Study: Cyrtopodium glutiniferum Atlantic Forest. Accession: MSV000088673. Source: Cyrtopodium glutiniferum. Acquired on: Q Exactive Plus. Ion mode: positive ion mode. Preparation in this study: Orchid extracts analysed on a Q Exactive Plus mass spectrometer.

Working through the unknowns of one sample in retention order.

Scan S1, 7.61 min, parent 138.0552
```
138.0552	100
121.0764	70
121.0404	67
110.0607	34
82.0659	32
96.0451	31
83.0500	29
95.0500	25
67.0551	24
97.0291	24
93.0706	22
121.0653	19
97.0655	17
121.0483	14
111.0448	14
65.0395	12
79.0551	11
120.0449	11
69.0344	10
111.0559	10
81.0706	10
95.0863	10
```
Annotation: Ion formula probably C7H8NO2+.
Peaks:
  138.0552 = C7H8NO2+ (precursor)
  120.0449 = C7H6NO+ (H2O lost)
  111.0448 = C6H7O2+ (HCN lost)
  110.0607 = C6H8NO+ (CO lost)
  97.0291 = C5H5O2+ (C2H3N lost)
  96.0451 = C5H6NO+ (C2H2O lost)
  95.0500 = C6H7O+ (HNCO lost)
  83.0500 = C5H7O+ (C2HNO lost)
  82.0659 = C5H8N+ (C2O2 lost)
  79.0551 = C6H7+ (CHNO2 lost)
  69.0344 = C4H5O+ (C3H3NO lost)
  67.0551 = C5H7+ (C2HNO2 lost)
  65.0395 = C5H5+ (C2H3NO2 lost)

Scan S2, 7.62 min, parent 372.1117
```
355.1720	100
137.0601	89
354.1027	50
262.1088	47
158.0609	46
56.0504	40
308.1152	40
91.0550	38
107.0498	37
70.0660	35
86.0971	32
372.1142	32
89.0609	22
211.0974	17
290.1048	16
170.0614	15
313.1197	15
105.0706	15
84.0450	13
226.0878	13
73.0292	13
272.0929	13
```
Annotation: Neutral losses: H2O to 354.1027. By mass alone: 107.0498 C7H7O+, 105.0706 C8H9+, 91.0550 C7H7+, 86.0971 C5H12N+, 84.0450 C4H6NO+, 73.0292 C3H5O2+, 70.0660 C4H8N+. Commonly read as 91.0550 (benzyl or tropylium), 86.0971 (leucine or isoleucine immonium), 70.0660 (proline immonium), though other structures fit.

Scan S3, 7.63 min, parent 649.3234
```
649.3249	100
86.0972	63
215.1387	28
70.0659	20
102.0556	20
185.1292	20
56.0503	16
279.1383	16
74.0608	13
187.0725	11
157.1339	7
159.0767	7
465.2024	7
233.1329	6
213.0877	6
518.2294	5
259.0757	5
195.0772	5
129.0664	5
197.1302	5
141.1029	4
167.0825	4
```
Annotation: By mass alone: 167.0825 C8H11N2O2+, 141.1029 C7H13N2O+, 129.0664 C5H9N2O2+, 102.0556 C4H8NO2+, 86.0972 C5H12N+, 74.0608 C3H8NO+, 70.0659 C4H8N+, 56.0503 C3H6N+. Commonly read as 86.0972 (leucine or isoleucine immonium), 70.0659 (proline immonium), though other structures fit.

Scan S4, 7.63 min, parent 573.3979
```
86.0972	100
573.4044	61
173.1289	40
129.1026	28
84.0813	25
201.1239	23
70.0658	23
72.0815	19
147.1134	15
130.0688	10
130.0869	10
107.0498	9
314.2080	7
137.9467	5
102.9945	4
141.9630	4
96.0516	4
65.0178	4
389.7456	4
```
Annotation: By mass alone: 147.1134 C6H15N2O2+, 130.0869 C6H12NO2+, 129.1026 C6H13N2O+, 107.0498 C7H7O+, 86.0972 C5H12N+, 84.0813 C5H10N+, 72.0815 C4H10N+, 70.0658 C4H8N+. Commonly read as 86.0972 (leucine or isoleucine immonium), 84.0813 (lysine or pipecolate immonium), 70.0658 (proline immonium), though other structures fit. Candidate ion formulas, none certain: C27H53N6O7+ (score 0.13, explains 78%).

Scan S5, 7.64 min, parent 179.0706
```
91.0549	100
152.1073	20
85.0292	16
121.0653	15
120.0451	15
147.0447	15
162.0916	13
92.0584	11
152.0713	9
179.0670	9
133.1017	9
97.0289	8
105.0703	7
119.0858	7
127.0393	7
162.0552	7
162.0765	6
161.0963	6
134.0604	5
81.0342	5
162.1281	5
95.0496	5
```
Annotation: Ion C10H11O3+, likely [M+H]+ of C10H10O3; structure open.
Peaks:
  147.0447 = C9H7O2+ (CH4O lost)
  127.0393 = C6H7O3+ (C4H4 lost)
  121.0653 = C8H9O+ (C2H2O2 lost)
  105.0703 = C8H9+ (C2H2O3 lost)
  97.0289 = C5H5O2+ (C5H6O lost)
  95.0496 = C6H7O+ (C4H4O2 lost)
  91.0549 = C7H7+ (C3H4O3 lost)
  85.0292 = C4H5O2+ (C6H6O lost)
  81.0342 = C5H5O+ (C5H6O2 lost)

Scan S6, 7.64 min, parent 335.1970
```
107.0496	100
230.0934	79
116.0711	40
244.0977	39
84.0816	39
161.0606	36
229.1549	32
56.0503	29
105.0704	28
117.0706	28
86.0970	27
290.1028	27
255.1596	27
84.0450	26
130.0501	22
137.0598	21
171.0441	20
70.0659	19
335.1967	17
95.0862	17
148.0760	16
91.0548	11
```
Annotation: By mass alone: 148.0760 C9H10NO+, 117.0706 C9H9+, 116.0711 C5H10NO2+, 107.0496 C7H7O+, 105.0704 C8H9+, 95.0862 C7H11+, 91.0548 C7H7+, 86.0970 C5H12N+, 84.0816 C5H10N+, 84.0450 C4H6NO+, 70.0659 C4H8N+, 56.0503 C3H6N+. Commonly read as 86.0970 (leucine or isoleucine immonium), 84.0816 (lysine or pipecolate immonium), 84.0450 (glutamate or glutamine fragment), though other structures fit.

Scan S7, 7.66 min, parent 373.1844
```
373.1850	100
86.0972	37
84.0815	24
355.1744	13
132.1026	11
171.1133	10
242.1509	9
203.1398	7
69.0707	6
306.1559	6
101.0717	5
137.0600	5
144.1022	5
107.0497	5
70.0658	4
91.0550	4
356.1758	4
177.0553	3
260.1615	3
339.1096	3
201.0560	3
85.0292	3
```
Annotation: Neutral losses: H2O to 355.1744. By mass alone: 171.1133 C8H15N2O2+, 144.1022 C7H14NO2+, 132.1026 C6H14NO2+, 107.0497 C7H7O+, 101.0717 C4H9N2O+, 91.0550 C7H7+, 86.0972 C5H12N+, 85.0292 C4H5O2+, 84.0815 C5H10N+, 70.0658 C4H8N+, 69.0707 C5H9+. Commonly read as 86.0972 (leucine or isoleucine immonium), 84.0815 (lysine or pipecolate immonium), though other structures fit. Candidate ion formulas, none certain: C14H25N6O6+ (score 0.35, explains 93%).

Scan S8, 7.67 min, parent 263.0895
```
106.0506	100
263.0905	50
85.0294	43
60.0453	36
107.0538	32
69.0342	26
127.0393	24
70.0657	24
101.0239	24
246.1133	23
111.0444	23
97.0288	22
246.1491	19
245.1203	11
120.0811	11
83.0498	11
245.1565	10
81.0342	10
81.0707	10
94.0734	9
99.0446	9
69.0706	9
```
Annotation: By mass alone: 127.0393 C6H7O3+, 120.0811 C8H10N+, 111.0444 C6H7O2+, 106.0506 C3H8NO3+, 101.0239 C4H5O3+, 99.0446 C5H7O2+, 97.0288 C5H5O2+, 85.0294 C4H5O2+, 83.0498 C5H7O+, 81.0707 C6H9+, 81.0342 C5H5O+, 70.0657 C4H8N+, 69.0706 C5H9+, 69.0342 C4H5O+. Commonly read as 70.0657 (proline immonium), though other structures fit.

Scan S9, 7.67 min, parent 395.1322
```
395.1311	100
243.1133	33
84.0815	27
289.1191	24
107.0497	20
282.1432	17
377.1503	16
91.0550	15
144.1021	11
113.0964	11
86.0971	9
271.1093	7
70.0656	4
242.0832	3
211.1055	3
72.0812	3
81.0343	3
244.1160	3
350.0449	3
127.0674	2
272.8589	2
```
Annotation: By mass alone: 113.0964 C7H13O+, 107.0497 C7H7O+, 91.0550 C7H7+, 86.0971 C5H12N+, 84.0815 C5H10N+, 81.0343 C5H5O+, 72.0812 C4H10N+, 70.0656 C4H8N+. Commonly read as 91.0550 (benzyl or tropylium), 86.0971 (leucine or isoleucine immonium), 84.0815 (lysine or pipecolate immonium), though other structures fit.

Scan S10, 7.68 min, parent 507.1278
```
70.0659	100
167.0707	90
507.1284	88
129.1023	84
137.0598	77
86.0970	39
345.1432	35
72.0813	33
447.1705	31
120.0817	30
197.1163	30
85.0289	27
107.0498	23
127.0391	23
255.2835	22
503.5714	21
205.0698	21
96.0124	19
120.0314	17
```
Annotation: By mass alone: 120.0817 C8H10N+, 107.0498 C7H7O+, 86.0970 C5H12N+, 85.0289 C4H5O2+, 72.0813 C4H10N+, 70.0659 C4H8N+. Commonly read as 120.0817 (phenylalanine immonium), 86.0970 (leucine or isoleucine immonium), 70.0659 (proline immonium), though other structures fit.

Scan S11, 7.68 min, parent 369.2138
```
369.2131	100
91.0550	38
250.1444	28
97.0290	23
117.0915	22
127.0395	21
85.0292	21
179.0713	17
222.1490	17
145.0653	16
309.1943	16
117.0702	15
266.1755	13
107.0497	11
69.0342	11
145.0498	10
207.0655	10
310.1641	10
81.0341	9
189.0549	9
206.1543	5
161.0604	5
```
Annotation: Neutral losses: C2H4O2 to 309.1943. By mass alone: 127.0395 C6H7O3+, 117.0915 C6H13O2+, 117.0702 C9H9+, 107.0497 C7H7O+, 97.0290 C5H5O2+, 91.0550 C7H7+, 85.0292 C4H5O2+, 81.0341 C5H5O+, 69.0342 C4H5O+. Commonly read as 91.0550 (benzyl or tropylium), though other structures fit. Candidate ion formulas, none certain: C17H29N4O5+ (score 0.41, explains 96%).

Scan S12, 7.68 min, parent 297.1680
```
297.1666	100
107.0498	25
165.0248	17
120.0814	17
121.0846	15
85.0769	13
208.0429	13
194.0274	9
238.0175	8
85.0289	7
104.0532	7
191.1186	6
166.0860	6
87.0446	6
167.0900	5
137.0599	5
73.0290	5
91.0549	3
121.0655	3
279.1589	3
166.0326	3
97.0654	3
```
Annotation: Neutral losses: H2O to 279.1589. By mass alone: 120.0814 C8H10N+, 97.0654 C6H9O+, 91.0549 C7H7+, 87.0446 C4H7O2+, 85.0769 C4H9N2+, 85.0289 C4H5O2+, 73.0290 C3H5O2+. Commonly read as 120.0814 (phenylalanine immonium), though other structures fit.

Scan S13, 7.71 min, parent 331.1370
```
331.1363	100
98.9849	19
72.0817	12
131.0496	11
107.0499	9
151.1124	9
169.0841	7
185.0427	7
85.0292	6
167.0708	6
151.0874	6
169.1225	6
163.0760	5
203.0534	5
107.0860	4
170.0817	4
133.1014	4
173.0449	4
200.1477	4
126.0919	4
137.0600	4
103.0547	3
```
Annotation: Neutral losses: C6H10O5 to 169.0841. By mass alone: 170.0817 C8H12NO3+, 151.1124 C10H15O+, 151.0874 C8H11N2O+, 131.0496 C9H7O+, 126.0919 C7H12NO+, 107.0860 C8H11+, 107.0499 C7H7O+, 103.0547 C8H7+, 85.0292 C4H5O2+, 72.0817 C4H10N+.

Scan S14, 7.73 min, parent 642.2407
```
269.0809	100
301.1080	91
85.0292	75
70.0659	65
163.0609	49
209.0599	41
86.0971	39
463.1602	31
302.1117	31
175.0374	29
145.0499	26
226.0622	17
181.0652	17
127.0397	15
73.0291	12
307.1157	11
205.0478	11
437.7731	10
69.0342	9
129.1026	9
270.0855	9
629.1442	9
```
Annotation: Ion formula C29H40NO15+; adduct and structure open.
Peaks:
  301.1080 = C17H17O5+
  209.0599 = C14H9O2+
  181.0652 = C13H9O+
  163.0609 = C6H11O5+
  145.0499 = C6H9O4+
  127.0397 = C6H7O3+
  85.0292 = C4H5O2+
  73.0291 = C3H5O2+
  69.0342 = C4H5O+

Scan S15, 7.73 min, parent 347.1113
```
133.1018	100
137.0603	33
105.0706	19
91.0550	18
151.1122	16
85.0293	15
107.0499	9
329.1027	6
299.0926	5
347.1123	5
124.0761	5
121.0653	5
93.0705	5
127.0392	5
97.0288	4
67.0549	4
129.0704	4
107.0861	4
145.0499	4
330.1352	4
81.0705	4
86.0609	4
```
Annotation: Ion C13H24KO8+, likely [M+K]+ of C13H24O8; structure open. This ion alone may not settle the call.
Peaks:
  347.1123 = C13H24KO8+ (precursor)
  151.1122 = C10H15O+
  137.0603 = C8H9O2+
  133.1018 = C10H13+
  129.0704 = C10H9+
  127.0392 = C6H7O3+
  121.0653 = C8H9O+
  107.0499 = C7H7O+
  105.0706 = C8H9+
  97.0288 = C5H5O2+
  93.0705 = C7H9+
  91.0550 = C7H7+
  85.0293 = C4H5O2+
  67.0549 = C5H7+
